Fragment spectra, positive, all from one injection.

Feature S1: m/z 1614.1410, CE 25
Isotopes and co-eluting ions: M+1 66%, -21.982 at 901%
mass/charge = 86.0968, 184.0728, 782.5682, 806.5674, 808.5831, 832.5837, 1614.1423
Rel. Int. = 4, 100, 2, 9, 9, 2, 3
ann = C5H12N+, -, -, -, -, -, C90H164N2NaO16P2+ precursor
Best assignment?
Best ion formula, uncertain: C90H164N2NaO16P2+. RT = 524 s

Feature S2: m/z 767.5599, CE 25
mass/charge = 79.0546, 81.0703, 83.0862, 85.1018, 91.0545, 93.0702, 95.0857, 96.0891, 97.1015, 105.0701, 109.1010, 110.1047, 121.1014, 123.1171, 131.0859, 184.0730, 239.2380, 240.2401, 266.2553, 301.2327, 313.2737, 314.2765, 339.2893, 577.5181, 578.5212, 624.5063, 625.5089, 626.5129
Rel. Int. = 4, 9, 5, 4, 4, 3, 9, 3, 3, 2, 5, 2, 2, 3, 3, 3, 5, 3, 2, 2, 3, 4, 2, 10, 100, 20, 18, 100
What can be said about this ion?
Fragments with one fitting formula: 95.0857 C7H11+, 81.0703 C6H9+. No formula scored well. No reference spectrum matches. The spectrum may be mixed. RT = 528 s

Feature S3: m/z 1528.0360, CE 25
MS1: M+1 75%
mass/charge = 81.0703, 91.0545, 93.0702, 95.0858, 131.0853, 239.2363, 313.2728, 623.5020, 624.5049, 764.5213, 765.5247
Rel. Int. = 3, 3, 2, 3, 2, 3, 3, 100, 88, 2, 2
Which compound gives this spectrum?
Ion formula C86H149N2O16P2+; adduct and structure open. Another ion of the same compound would help confirm this. Some main peaks are unassigned, so the spectrum may be mixed. RT = 525 s

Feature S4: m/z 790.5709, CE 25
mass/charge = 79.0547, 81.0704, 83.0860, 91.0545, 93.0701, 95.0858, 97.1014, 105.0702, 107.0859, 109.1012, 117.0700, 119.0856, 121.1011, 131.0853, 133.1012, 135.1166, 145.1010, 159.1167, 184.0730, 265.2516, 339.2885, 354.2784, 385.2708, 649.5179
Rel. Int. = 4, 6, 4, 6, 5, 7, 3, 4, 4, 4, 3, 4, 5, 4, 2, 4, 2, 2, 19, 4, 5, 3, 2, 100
ann = -, C6H9+, -, C7H7+, C7H9+, C7H11+, -, -, -, -, -, C9H11+, C9H13+, C10H11+, -, -, -, -, C5H15NO4P+, -, C21H39O3+, -, -, -
What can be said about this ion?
Probably PC O-38:7, C46H80NO7P, as [M+H]+. This scan alone may not settle the call. The spectrum may be mixed. RT = 528 s

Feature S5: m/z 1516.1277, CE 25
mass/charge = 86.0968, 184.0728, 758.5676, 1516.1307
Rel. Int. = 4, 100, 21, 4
ann = -, C5H15NO4P+, -, C84H161N2O16P2+ precursor
Identity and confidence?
Lipid PC 34:2 (C42H80NO8P, [2M+H]+); chains and positions are not fixed. Another ion of the same compound would help confirm this. RT = 528 s

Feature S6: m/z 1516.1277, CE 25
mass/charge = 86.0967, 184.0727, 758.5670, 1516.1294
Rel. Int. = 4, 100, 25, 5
ann = -, C5H15NO4P+, -, C84H161N2O16P2+ precursor
What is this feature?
Probably PC 34:2, C42H80NO8P, as [2M+H]+. Another ion of the same compound would help confirm this. RT = 534 s

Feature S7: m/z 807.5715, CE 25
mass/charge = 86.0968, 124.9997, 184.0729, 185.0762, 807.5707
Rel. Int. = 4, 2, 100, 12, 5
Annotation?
Probably PC 38:6, C46H80NO8P, as [M+H]+. What was isolated is the M+1 isotope of that ion. RT = 527 s

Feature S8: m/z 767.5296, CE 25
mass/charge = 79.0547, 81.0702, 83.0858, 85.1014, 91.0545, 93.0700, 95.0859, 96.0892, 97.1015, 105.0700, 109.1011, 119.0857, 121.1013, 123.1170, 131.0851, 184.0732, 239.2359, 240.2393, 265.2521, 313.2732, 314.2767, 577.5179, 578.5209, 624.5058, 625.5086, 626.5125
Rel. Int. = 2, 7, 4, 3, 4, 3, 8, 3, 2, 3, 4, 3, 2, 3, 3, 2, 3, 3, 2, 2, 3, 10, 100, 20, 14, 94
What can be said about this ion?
Neutral losses: C2H8NO4P to 626.5125. Fragments with one fitting formula: 95.0859 C7H11+, 81.0702 C6H9+. No formula scored well. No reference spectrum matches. The spectrum may be mixed. RT = 526 s

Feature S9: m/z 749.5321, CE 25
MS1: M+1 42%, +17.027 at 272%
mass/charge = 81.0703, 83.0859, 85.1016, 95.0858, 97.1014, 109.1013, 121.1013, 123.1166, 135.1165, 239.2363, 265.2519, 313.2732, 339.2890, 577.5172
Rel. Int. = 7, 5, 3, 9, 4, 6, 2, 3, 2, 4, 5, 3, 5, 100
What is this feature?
Ion formula C40H78O10P+; adduct and structure open. RT = 526 s

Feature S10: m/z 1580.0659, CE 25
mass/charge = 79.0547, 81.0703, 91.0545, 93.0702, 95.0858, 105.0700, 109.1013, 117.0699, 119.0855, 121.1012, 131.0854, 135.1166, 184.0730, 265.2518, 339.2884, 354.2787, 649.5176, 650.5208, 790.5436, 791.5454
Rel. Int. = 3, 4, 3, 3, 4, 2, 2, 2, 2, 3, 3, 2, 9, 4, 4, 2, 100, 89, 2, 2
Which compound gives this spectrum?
Ion formula C90H153N2O16P2+; adduct and structure open. Another ion of the same compound would help confirm this. Some main peaks are unassigned, so the spectrum may be mixed. RT = 527 s

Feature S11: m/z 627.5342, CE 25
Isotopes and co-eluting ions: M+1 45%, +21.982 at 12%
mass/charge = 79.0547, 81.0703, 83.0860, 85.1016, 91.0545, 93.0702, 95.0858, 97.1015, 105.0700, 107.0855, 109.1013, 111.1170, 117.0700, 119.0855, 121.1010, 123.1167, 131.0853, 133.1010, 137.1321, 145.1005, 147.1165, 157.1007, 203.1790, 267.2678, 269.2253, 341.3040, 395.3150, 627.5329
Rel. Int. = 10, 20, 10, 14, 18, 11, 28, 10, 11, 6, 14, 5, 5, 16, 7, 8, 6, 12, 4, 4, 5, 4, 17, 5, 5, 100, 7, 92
ann = C6H7+, C6H9+, C6H11+, C6H13+, C7H7+, C7H9+, C7H11+, C7H13+, C8H9+, C8H11+, C8H13+, C8H15+, C9H9+, C9H11+, C9H13+, C9H15+, C10H11+, C10H13+, C10H17+, -, C11H15+, -, C15H23+, C18H35O+, -, -, C24H43O4+, C41H71O4+ precursor
Best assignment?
Best ion formula, uncertain: C41H71O4+. RT = 523 s

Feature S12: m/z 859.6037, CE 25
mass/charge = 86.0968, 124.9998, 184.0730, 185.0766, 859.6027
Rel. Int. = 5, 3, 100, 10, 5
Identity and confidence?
A weak lead: PC 42:8, C50H84NO8P, [M+H]+. What was isolated is the M+1 isotope of that ion. RT = 522 s

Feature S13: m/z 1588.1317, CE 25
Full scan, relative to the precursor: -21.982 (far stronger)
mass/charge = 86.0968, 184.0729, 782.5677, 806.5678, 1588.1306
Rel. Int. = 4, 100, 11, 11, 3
ann = C5H12N+, C5H15NO4P+, -, -, C90H161N2O16P2+ precursor
What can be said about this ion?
Best ion formula, uncertain: C90H161N2O16P2+. RT = 523 s

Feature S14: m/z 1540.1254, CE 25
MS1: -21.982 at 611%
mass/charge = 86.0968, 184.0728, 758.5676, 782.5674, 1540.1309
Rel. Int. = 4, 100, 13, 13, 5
ann = -, C5H15NO4P+, -, -, C86H161N2O16P2+ precursor
What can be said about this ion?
Best ion formula, uncertain: C86H161N2O16P2+. RT = 534 s

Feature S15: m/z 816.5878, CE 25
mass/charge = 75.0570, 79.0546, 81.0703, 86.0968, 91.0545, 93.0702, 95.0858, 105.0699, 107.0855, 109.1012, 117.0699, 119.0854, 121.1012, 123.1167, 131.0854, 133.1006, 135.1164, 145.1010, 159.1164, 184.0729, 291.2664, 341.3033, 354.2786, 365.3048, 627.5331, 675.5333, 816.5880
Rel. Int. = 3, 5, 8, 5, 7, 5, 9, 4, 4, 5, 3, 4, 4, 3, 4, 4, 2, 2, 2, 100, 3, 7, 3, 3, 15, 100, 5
ann = -, C6H7+, C6H9+, C5H12N+, C7H7+, C7H9+, C7H11+, -, -, C8H13+, -, C9H11+, C9H13+, -, -, -, -, -, -, C5H15NO4P+, -, -, -, -, C41H71O4+ (C7H12NO3P lost), -, C48H83NO7P+ precursor
What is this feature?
A weak lead: PC O-40:8, C48H82NO7P, [M+H]+. The spectrum may be mixed. RT = 535 s

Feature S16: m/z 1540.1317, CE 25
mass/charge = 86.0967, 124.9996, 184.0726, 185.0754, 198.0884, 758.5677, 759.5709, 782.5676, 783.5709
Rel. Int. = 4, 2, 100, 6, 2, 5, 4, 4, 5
ann = C5H12N+, -, C9H12O4+•, -, -, -, -, -, -
Identity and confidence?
Best ion formula, uncertain: C86H161N2O16P2+. RT = 526 s

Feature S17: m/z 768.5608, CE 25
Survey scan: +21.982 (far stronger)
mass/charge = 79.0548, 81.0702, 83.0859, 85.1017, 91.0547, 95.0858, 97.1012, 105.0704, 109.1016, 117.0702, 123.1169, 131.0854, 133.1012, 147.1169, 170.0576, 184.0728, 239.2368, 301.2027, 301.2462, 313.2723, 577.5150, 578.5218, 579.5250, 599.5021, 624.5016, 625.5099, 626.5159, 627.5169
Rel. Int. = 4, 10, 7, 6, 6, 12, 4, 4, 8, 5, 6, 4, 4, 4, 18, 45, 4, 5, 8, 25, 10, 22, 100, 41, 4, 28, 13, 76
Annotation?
Fragments with one fitting formula: 123.1169 C9H15+, 109.1016 C8H13+, 95.0858 C7H11+, 91.0547 C7H7+, 85.1017 C6H13+, 83.0859 C6H11+, 81.0702 C6H9+. No formula scored well. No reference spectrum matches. RT = 528 s

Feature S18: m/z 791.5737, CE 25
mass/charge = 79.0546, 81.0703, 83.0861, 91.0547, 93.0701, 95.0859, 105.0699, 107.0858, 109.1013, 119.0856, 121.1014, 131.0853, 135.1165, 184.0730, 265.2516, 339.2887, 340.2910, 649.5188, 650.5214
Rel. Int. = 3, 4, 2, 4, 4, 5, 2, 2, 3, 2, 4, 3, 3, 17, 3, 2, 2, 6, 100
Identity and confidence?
Probably PC O-38:7, C46H80NO7P, as [M+H]+. What was isolated is the M+1 isotope of that ion. The spectrum may be mixed. RT = 528 s

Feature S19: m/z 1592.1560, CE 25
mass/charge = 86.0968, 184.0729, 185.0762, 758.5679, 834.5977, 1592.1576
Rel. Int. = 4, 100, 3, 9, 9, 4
ann = C5H12N+, C5H15NO4P+, -, -, -, C90H165N2O16P2+ precursor
Identity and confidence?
Best ion formula, uncertain: C90H165N2O16P2+. RT = 530 s

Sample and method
Mass spectrometer: Thermo Q Exactive Plus Orbitrap
Method: positive mode, reversed phase C18
Run type: pooled QC
Sample: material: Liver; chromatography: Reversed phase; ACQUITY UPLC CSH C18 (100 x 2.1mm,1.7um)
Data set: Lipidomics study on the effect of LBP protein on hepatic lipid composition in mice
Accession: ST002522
